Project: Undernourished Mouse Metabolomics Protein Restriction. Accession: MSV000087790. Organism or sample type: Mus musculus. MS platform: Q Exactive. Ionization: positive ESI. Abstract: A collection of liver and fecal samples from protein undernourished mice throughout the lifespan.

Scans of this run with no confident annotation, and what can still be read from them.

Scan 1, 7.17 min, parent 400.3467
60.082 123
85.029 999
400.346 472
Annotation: Fragments with one fitting formula: 85.029 C4H5O2+, 60.082 C3H10N+. Commonly read as 85.029 (the acylcarnitine marker), though other structures fit. No formula scored well. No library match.

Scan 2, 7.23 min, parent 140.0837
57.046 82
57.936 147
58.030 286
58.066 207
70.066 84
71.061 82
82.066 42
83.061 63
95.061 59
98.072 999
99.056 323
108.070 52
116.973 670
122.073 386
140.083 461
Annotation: Losses from the precursor: H2O to 122.073, C2H2O to 98.072. Fragments with one fitting formula: 99.056 C4H7N2O+, 95.061 C5H7N2+, 83.061 C4H7N2+, 71.061 C3H7N2+, 70.066 C4H8N+, 58.066 C3H8N+, 58.030 C2H4NO+, 57.046 C2H5N2+. No formula scored well. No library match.

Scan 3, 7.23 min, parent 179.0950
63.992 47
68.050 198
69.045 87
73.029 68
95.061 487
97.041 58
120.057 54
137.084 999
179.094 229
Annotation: Losses from the precursor: C2H2O to 137.084. Fragments with one fitting formula: 97.041 C4H5N2O+, 95.061 C5H7N2+, 69.045 C3H5N2+, 68.050 C4H6N+. No formula scored well. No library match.

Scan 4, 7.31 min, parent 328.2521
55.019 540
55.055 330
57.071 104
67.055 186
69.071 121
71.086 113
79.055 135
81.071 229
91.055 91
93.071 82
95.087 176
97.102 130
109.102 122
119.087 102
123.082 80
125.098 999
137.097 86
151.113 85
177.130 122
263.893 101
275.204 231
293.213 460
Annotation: Losses from the precursor: H2O + NH3 to 293.213. Fragments with one fitting formula: 97.102 C7H13+, 95.087 C7H11+, 93.071 C7H9+, 91.055 C7H7+, 81.071 C6H9+, 79.055 C6H7+, 71.086 C5H11+, 69.071 C5H9+, 67.055 C5H7+, 57.071 C4H9+, 55.055 C4H7+, 55.019 C3H3O+. No formula scored well. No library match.

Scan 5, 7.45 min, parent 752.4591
76.022 637 C2H6NS+
84.045 143 C4H6NO+
116.018 167
130.052 156 C8H6N2+•
142.034 75 C2H8NO6+
144.013 73
162.024 309 C8H6N2S+•
162.036 56
165.093 493
179.050 426 C13H7O+
187.054 61
233.062 168
294.273 61
308.094 999 C15H18NO4S+
365.865 58
425.285 63
427.356 95
Annotation: Likely formula C39H65N3O9S ([M+H]+, ion C39H66N3O9S+). (p = 0.84)

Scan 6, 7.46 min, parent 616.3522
58.066 81 C3H8N+
62.061 116 C2H8NO+
67.055 42 C5H7+
81.035 46 C5H5O+
86.061 140 C4H8NO+
93.071 45 C7H9+
95.034 41 C2H7O4+
98.985 256 H4O4P+
109.030 141
121.102 45 C9H13+
126.024 43
127.041 49
142.027 57 C2H9NO4P+
171.007 44
207.008 96
243.029 133 C13H7O5+
263.863 48
268.061 108 C15H10NO4+
286.072 999 C15H12NO5+
313.278 72
352.819 43
555.296 53 C25H48O11P+ loss of C2H7NO
Annotation: Likely formula C27H54NO12P ([M+H]+, ion C27H55NO12P+). (p = 0.79).
Ranked candidates for C27H54NO12P [M+H]+: CCCCCCCCCCCCCCCC(=O)OCC(O)COC1OC(COP(=O)(O)OCCN)C(O)C(O)C1O (in silico), p=0.16; none of these, p=0.84

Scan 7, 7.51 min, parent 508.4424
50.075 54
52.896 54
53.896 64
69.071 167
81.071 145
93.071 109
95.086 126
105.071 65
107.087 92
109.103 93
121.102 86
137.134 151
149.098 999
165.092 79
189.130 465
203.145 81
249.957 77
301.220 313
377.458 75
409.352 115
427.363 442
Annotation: Fragments with one fitting formula: 165.092 C10H13O2+, 121.102 C9H13+, 105.071 C8H9+, 95.086 C7H11+, 93.071 C7H9+, 81.071 C6H9+, 69.071 C5H9+. No formula scored well. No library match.

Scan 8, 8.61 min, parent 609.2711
153.909 44
476.221 82
489.233 94 C33H31NO3+•
502.166 57 C32H24NO5+
503.249 59 C34H33NO3+•
531.240 110 C33H31N4O3+ loss of C2H6O3
550.250 74 C34H34N2O5+•
591.262 102 C35H35N4O5+ loss of H2O
609.270 999 C35H37N4O6+ (precursor)
Annotation: Best ion formula, uncertain: C35H37N4O6+. Class: Tetrapyrroles and derivatives. (p = 0.72)

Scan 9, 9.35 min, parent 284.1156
154.064 51
182.060 76 C12H8NO+
196.076 185
197.083 144
198.091 44
199.087 172 C12H11N2O+ loss of C2H3N3O
213.102 201 C13H13N2O+ loss of CHN3O
224.071 130
225.079 999
227.082 423 C13H11N2O2+ loss of CH3N3
227.118 48
239.094 90 C13H11N4O+ loss of CH3NO
241.097 255
242.105 838 C12H12N5O+ loss of C2H2O
256.120 247 C13H14N5O+ loss of CO
267.089 110 C14H11N4O2+ loss of NH3
284.115 393 C14H14N5O2+ (precursor)
Annotation: Likely formula C14H13N5O2 ([M+H]+, ion C14H14N5O2+). (p = 0.73)

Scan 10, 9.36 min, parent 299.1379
166.875 42
197.107 68 C13H13N2+
211.087 57 C13H11N2O+ loss of C4H8O2
211.123 103 C14H15N2+ loss of C3H4O3
212.131 109 C14H16N2+•
225.102 161 C14H13N2O+ loss of C3H6O2
239.117 130 C15H15N2O+ loss of C2H4O2
240.126 58 C15H16N2O+•
271.143 105 C16H19N2O2+ loss of CO
287.027 54
299.139 999 C17H19N2O3+ (precursor)
Annotation: Likely formula C17H18N2O3 ([M+H]+, ion C17H19N2O3+). (p = 0.72)

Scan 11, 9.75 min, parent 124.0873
56.356 41
61.822 40
67.655 43
83.061 222 C4H7N2+ loss of C2H3N
107.061 94 C6H7N2+ loss of NH3
124.087 999 C6H10N3+ (precursor)
Annotation: Ion formula C6H10N3+; adduct and structure open. This scan alone may not settle the call. (p = 0.98)

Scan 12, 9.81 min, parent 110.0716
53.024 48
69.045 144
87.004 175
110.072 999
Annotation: Ion formula C5H8N3+; adduct and structure open.
